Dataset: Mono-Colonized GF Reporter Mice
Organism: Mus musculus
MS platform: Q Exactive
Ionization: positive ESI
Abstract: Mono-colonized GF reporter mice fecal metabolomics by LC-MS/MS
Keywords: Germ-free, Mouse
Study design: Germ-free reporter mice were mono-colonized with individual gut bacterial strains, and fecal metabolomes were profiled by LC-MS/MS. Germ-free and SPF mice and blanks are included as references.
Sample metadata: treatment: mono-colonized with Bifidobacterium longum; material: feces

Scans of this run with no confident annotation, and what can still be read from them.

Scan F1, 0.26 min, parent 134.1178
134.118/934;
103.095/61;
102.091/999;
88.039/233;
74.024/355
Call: Ion formula probably C6H16NO2+.
Peaks: m/z 102.091 C5H12NO+ (loss of CH4O); m/z 134.118 precursor

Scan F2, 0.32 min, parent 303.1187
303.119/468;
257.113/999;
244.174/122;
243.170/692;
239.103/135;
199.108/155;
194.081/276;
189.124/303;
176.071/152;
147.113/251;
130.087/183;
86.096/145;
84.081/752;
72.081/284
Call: Likely formula C12H18N2O7 ([M+H]+, ion C12H19N2O7+).
Peaks: m/z 72.081 C4H10N+; m/z 84.081 C5H10N+; m/z 86.096 C5H12N+; m/z 130.087 C6H12NO2+; m/z 147.113 C6H15N2O2+; m/z 176.071 C10H10NO2+; m/z 189.124 C8H17N2O3+; m/z 194.081 C10H12NO3+; m/z 199.108 C9H15N2O3+; m/z 239.103 C11H15N2O4+ (loss of CH2O2 + H2O); m/z 257.113 C11H17N2O5+ (loss of CH2O2); m/z 303.119 precursor

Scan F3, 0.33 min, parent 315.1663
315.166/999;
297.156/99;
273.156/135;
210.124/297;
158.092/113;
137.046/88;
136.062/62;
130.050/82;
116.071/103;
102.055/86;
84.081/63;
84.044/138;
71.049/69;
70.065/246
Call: Ion formula probably C13H23N4O5+.
Peaks: m/z 70.065 C4H8N+; m/z 71.049 C4H7O+; m/z 84.044 C4H6NO+; m/z 84.081 C5H10N+; m/z 102.055 C4H8NO2+; m/z 116.071 C5H10NO2+; m/z 130.050 C5H8NO3+; m/z 137.046 C5H5N4O+; m/z 158.092 C6H12N3O2+; m/z 210.124 C10H16N3O2+; m/z 273.156 C11H21N4O4+ (loss of C2H2O); m/z 297.156 C13H21N4O4+ (loss of H2O); m/z 315.166 precursor

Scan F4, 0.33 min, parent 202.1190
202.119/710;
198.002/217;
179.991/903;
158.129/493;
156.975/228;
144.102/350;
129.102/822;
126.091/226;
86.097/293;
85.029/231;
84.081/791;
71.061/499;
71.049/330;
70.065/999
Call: Ion formula probably C8H16N3O3+. This spectrum alone may not be enough to confirm it.
Candidates for C8H15N3O3 [M+H]+, with the chance of each: 38% 2-Oxo-5-(3,3-dimethylguanidine-1-yl)pentanoic acid, CN(C)C(N)=NCCCC(=O)C(=O)O; 21% 5-(3,3'-dimethylguanidino)-2-oxopentanoate, CN=C(NC)NCCCC(=O)C(=O)O; 41% none of these
Peaks: m/z 70.065 C4H8N+; m/z 71.049 C4H7O+; m/z 71.061 C3H7N2+; m/z 84.081 C5H10N+; m/z 85.029 C4H5O2+; m/z 86.097 C5H12N+; m/z 126.091 C7H12NO+ (loss of CH4N2O2); m/z 129.102 C6H13N2O+ (loss of C2H3NO2); m/z 144.102 C7H14NO2+ (loss of CH2N2O); m/z 158.129 C7H16N3O+ (loss of CO2); m/z 202.119 precursor

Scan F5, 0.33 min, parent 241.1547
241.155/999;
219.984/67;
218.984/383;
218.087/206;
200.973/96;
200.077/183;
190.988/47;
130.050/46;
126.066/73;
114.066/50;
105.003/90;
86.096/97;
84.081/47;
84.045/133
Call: Ion formula probably C12H21N2O3+. This scan alone may not settle the call.

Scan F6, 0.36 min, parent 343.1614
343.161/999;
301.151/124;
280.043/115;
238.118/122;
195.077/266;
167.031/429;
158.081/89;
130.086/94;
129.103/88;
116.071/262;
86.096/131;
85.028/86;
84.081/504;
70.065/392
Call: Ion formula probably C14H23N4O6+.
Peaks: m/z 70.065 C4H8N+; m/z 84.081 C5H10N+; m/z 85.028 C4H5O2+; m/z 86.096 C5H12N+; m/z 116.071 C5H10NO2+; m/z 129.103 C6H13N2O+; m/z 130.086 C6H12NO2+; m/z 158.081 C7H12NO3+; m/z 195.077 C9H11N2O3+; m/z 238.118 C11H16N3O3+; m/z 301.151 C12H21N4O5+ (loss of C2H2O); m/z 343.161 precursor

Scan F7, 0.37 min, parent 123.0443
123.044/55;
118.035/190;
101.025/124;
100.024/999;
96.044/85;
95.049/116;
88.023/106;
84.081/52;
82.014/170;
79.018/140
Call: Ion formula C7H7O2+; adduct and structure open. This scan alone may not settle the call. Some main peaks are unassigned, so the spectrum may be mixed.

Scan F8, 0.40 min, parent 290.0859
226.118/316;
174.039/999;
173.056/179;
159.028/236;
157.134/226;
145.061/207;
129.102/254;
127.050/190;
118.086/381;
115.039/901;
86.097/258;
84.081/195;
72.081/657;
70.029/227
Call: Likely formula C10H13N5O4 ([M+Na]+, ion C10H13N5NaO4+).
Candidates for C10H13N5O4 [M+Na]+, with the chance of each: 27% 2'-Deoxyguanosine, N=c1nc(O)c2ncn(C3CC(O)C(CO)O3)c2[nH]1; 11% Nn1cnc2c(ncn2C2CC(O)C(CO)O2)c1=O; 4% Oxetanocin G, N=c1nc(O)c2ncn(C3OC(CO)C3CO)c2[nH]1; 3% Nc1nc(=O)c2ncn(C3OC(CO)CC3O)c2[nH]1; 55% none of these
Peaks: m/z 70.029 C3H4NO+; m/z 72.081 C4H10N+; m/z 84.081 C5H10N+; m/z 115.039 C5H7O3+; m/z 127.050 C5H7N2O2+; m/z 145.061 C5H9N2O3+; m/z 159.028 C5H4N4NaO+; m/z 173.056 C6H9N2O4+; m/z 174.039 C5H5N5NaO+
